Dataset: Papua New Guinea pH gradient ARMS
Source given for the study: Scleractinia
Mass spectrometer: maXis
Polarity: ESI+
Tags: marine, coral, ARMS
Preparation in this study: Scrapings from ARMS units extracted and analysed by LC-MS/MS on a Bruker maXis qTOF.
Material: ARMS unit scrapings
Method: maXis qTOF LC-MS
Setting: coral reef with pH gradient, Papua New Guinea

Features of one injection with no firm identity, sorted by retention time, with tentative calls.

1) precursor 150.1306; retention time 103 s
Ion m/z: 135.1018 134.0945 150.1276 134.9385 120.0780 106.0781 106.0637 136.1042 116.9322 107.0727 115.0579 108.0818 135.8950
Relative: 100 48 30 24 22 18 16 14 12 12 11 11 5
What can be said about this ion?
Ion formula C10H16N+; adduct and structure open. Much of the strong signal is not assigned to this ion.

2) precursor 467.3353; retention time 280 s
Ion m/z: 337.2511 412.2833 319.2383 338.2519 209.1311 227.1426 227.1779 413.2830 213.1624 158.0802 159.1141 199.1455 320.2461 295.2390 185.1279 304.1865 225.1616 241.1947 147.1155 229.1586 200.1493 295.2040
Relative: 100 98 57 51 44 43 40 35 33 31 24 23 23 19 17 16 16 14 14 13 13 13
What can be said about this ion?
Tentative composition C27H47O6+.
Peaks: 147.1155 C11H15+; 199.1455 C15H19+; 209.1311 C16H17+; 213.1624 C16H21+; 225.1616 C17H21+; 227.1426 C16H19O+; 227.1779 C17H23+; 229.1586 C16H21O+; 241.1947 C18H25+; 319.2383 C24H31+; 337.2511 C24H33O+
Structure candidates for C27H46O6 [M+H]+, most likely first: CC(CCC(O)C(C)C(=O)O)C1CCC2C3C(O)CC4CC(O)CCC4(C)C3CC(O)C12C 0.30; COCCOC(=O)CCC(C)C1CCC2C3C(O)CC4CC(O)CCC4(C)C3CC(O)C12C 0.06; none of these 0.64

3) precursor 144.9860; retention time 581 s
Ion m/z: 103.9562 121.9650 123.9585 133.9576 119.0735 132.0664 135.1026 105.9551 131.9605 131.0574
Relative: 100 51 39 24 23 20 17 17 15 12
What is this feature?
Reads as inorganic or metal-containing ion.

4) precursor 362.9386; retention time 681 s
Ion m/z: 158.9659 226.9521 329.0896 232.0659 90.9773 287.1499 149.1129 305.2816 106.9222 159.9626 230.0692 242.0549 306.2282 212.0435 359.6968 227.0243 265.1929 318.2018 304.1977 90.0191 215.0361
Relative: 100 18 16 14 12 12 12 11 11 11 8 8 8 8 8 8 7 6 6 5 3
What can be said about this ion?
Reads as inorganic or metal-containing ion. A better scan would help confirm this.

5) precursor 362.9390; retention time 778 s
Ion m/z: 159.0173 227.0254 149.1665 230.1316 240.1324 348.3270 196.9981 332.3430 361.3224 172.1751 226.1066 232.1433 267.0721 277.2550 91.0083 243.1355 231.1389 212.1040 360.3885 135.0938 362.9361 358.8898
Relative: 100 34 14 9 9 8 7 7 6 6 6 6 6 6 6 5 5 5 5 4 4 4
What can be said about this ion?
Reads as inorganic or metal-containing ion. A better scan would help confirm this.
